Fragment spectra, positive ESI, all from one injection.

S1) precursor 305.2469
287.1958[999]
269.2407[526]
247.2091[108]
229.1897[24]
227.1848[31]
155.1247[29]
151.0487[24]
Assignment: Ion formula probably C20H33O2+. A better scan would help confirm this. Much of the strong signal is not assigned to this ion. Retention time: 7.1 min.

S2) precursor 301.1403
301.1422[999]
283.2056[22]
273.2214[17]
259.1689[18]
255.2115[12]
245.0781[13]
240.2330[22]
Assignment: Composition C16H22NaO4+; not identified further. This ion alone may not settle the call. Retention time: 6.9 min.

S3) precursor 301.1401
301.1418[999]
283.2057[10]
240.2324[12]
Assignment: Composition C16H22NaO4+; not identified further. This ion alone may not settle the call. Retention time: 7.5 min.

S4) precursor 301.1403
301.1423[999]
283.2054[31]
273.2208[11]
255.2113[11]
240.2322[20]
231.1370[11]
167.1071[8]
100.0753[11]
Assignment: Composition C16H22NaO4+; not identified further. This ion alone may not settle the call. Retention time: 7.1 min.

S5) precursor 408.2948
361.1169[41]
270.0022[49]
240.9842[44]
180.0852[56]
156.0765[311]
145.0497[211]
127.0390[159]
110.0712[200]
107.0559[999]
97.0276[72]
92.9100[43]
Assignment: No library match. No formula scored well. Fragments with one fitting formula: 156.0765 C6H10N3O2+, 145.0497 C6H9O4+, 127.0390 C6H7O3+, 110.0712 C5H8N3+. Possible markers: 110.0712 (histidine immonium). Retention time: 6.9 min.

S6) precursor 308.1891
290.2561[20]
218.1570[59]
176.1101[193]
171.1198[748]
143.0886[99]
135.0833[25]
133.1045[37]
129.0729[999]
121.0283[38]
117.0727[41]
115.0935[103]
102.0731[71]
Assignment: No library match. Formula candidates: C14H30NO4S+ (75% of fragment height). Retention time: 7.5 min.

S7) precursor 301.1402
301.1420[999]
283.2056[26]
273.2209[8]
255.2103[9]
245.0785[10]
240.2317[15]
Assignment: Ion formula probably C16H22NaO4+. This ion alone may not settle the call. Retention time: 7.2 min.

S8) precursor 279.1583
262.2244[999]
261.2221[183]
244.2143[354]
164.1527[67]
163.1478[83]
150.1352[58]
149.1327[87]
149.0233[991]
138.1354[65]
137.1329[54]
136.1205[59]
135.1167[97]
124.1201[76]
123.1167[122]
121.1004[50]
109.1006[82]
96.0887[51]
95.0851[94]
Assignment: C16H23O4+; most likely C16H22O4 as [M+H]+. No structure assigned. Retention time: 7.5 min.

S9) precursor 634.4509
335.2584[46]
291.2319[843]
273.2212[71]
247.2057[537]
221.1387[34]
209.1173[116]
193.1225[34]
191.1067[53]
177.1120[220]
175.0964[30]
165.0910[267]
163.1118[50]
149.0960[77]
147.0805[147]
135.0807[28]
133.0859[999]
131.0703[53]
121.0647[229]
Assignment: Tentatively Nonoxynol-9, CCCCCCCCCc1ccc(OCCOCCOCCOCCOCCOCCOCCOCCOCCO)cc1 (C33H60O10, [M+NH4]+). Class: Phenol ethers. Retention time: 6.6 min.
Chance of each structure for C33H60O10 [M+NH4]+: Nonoxynol-9, CCCCCCCCCc1ccc(OCCOCCOCCOCCOCCOCCOCCOCCOCCO)cc1 (0.52); CCC(C)CCC(CC)c1ccc(OCCOCCOCCOCCOCCOCCOCCOCCOCCO)cc1 (0.07); CCC(C)CC(C)(CC)c1ccc(OCCOCCOCCOCCOCCOCCOCCOCCOCCO)cc1 (0.06); CCCCCCC(C)(C)c1ccc(OCCOCCOCCOCCOCCOCCOCCOCCOCCO)cc1 (0.05); none of these (0.30)
Peak formulas, by exact mass: 335.2584 C21H35O3+; 291.2319 C19H31O2+; 273.2212 C19H29O+; 247.2057 C17H27O+; 209.1173 C12H17O3+; 191.1067 C12H15O2+; 177.1120 C8H17O4+; 165.0910 C10H13O2+; 163.1118 C11H15O+; 149.0960 C10H13O+; 147.0805 C10H11O+; 133.0859 C6H13O3+; 131.0703 C6H11O3+; 121.0647 C8H9O+

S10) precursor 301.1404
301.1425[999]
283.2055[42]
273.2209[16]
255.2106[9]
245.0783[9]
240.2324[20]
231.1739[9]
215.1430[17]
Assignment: Composition C16H22NaO4+; not identified further. This ion alone may not settle the call. Retention time: 6.7 min.

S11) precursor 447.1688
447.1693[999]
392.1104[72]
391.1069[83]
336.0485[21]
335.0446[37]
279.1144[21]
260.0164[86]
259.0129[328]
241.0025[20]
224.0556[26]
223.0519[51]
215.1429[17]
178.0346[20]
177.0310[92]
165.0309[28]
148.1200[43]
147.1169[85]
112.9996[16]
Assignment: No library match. No formula scored well. Mass differences fit C4H8 to 391.1069. Fragments with one fitting formula: 147.1169 C11H15+. Retention time: 6.7 min.

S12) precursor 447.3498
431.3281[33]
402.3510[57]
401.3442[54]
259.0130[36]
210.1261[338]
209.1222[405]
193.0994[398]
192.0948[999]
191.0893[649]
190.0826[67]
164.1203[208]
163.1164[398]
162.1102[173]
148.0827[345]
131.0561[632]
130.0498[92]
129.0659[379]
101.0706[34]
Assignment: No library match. No formula scored well. Fragments with one fitting formula: 130.0498 C5H8NO3+, 129.0659 C5H9N2O2+. Retention time: 6.9 min.

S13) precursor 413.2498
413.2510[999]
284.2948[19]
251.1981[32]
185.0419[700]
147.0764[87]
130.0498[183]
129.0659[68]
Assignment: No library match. No formula scored well. Fragments with one fitting formula: 147.0764 C5H11N2O3+, 130.0498 C5H8NO3+, 129.0659 C5H9N2O2+. Retention time: 6.9 min.

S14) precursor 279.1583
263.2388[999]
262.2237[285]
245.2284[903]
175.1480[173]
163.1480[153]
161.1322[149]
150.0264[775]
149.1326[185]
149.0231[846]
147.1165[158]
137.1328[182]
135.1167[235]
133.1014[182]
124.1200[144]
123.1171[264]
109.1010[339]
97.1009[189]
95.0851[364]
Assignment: C16H23O4+; most likely C16H22O4 as [M+H]+. No structure assigned. Retention time: 7.4 min.
Peak formulas, by exact mass: 175.1480 C13H19+; 163.1480 C12H19+; 161.1322 C12H17+; 149.1326 C11H17+; 149.0231 C8H5O3+; 147.1165 C11H15+; 137.1328 C10H17+; 135.1167 C10H15+; 133.1014 C10H13+; 123.1171 C9H15+; 109.1010 C8H13+; 97.1009 C7H13+; 95.0851 C7H11+

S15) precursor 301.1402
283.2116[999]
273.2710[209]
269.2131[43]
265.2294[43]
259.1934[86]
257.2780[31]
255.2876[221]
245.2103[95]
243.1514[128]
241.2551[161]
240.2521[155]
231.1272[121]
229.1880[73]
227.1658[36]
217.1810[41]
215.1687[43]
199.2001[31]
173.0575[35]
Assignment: Ion formula probably C16H22NaO4+. This ion alone may not settle the call. Retention time: 7.2 min.

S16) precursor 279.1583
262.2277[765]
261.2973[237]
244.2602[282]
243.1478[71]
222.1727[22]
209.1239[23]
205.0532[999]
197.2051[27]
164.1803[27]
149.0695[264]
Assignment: Composition C16H23O4+; not identified further. A better scan would help confirm this. Much of the strong signal is not assigned to this ion. Retention time: 7.5 min.

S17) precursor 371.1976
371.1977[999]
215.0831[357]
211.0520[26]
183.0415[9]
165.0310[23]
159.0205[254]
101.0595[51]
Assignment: Reads as metal adduct ion. Retention time: 6.7 min.

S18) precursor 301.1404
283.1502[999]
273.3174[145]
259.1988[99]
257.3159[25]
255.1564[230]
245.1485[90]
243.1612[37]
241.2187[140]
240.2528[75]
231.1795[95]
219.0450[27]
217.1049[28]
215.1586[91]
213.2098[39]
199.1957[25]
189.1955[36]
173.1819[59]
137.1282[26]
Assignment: Ion formula probably C16H22NaO4+. This ion alone may not settle the call. Retention time: 6.7 min.

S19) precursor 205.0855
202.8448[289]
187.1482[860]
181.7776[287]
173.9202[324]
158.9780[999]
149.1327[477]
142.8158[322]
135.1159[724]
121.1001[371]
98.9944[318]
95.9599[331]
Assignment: Ion formula probably C12H13O3+. A better scan would help confirm this. Retention time: 7.4 min.

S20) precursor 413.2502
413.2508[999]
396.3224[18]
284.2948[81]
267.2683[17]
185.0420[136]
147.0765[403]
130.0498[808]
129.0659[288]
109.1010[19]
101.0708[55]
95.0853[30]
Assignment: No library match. No formula scored well. Fragments with one fitting formula: 147.0765 C5H11N2O3+, 130.0498 C5H8NO3+, 129.0659 C5H9N2O2+, 101.0708 C4H9N2O+. Retention time: 7.1 min.

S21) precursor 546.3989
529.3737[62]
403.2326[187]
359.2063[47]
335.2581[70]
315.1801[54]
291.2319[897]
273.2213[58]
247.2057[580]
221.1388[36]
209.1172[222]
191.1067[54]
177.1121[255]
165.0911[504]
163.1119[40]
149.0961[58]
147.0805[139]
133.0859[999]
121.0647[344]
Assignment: Tentatively CCCCCCCCCc1ccc(OCCOCCOCCOCCOCCOCCOCCO)cc1 or a related isomer (C29H52O8, [M+NH4]+). Retention time: 6.6 min.
Chance of each structure for C29H52O8 [M+NH4]+: CCCCCCCCCc1ccc(OCCOCCOCCOCCOCCOCCOCCO)cc1 (0.21); CCCCCCC(C)(C)c1ccc(OCCOCCOCCOCCOCCOCCOCCO)cc1 (0.17); none of these (0.62)
Peak formulas, by exact mass: 529.3737 C29H53O8+ (NH3 lost); 403.2326 C20H35O8+; 359.2063 C18H31O7+; 315.1801 C16H27O6+; 291.2319 C19H31O2+; 273.2213 C19H29O+; 247.2057 C17H27O+; 209.1172 C12H17O3+; 191.1067 C12H15O2+; 165.0911 C10H13O2+; 149.0961 C10H13O+; 147.0805 C10H11O+; 121.0647 C8H9O+

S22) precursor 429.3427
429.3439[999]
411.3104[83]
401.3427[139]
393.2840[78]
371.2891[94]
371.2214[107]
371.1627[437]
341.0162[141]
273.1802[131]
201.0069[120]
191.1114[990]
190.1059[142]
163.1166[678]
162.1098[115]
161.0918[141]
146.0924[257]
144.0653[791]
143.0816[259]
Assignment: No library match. No formula scored well. Fragments with one fitting formula: 161.0918 C6H13N2O3+, 146.0924 C5H12N3O2+, 144.0653 C6H10NO3+, 143.0816 C6H11N2O2+. Retention time: 6.8 min.

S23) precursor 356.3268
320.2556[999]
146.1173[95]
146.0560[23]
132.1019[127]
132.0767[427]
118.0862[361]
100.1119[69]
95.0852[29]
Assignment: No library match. No formula scored well. Fragments with one fitting formula: 146.1173 C7H16NO2+, 132.1019 C6H14NO2+, 118.0862 C5H12NO2+, 100.1119 C6H14N+. Retention time: 6.7 min.

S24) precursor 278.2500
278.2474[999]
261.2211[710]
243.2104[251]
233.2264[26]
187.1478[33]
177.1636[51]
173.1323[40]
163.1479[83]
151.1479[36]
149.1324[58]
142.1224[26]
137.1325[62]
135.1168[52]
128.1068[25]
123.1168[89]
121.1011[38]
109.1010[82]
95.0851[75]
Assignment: Ion formula probably C18H32NO+. Retention time: 7.5 min.
Peak formulas, by exact mass: 278.2474 C18H32NO+ precursor; 261.2211 C18H29O+ (NH3 lost); 243.2104 C18H27+ (H2O + NH3 lost); 177.1636 C13H21+; 163.1479 C12H19+; 151.1479 C11H19+; 149.1324 C11H17+; 137.1325 C10H17+; 135.1168 C10H15+; 123.1168 C9H15+; 121.1011 C9H13+; 109.1010 C8H13+; 95.0851 C7H11+

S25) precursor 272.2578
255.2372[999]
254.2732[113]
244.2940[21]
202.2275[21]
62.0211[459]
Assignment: Ion formula probably C16H34NO2+. Much of the strong signal is not assigned to this ion. Retention time: 7.4 min.

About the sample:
MS platform: LTQ Velos ETD
Method: lipidomics LC-MS/MS positive mode
Run type: pooled QC
Data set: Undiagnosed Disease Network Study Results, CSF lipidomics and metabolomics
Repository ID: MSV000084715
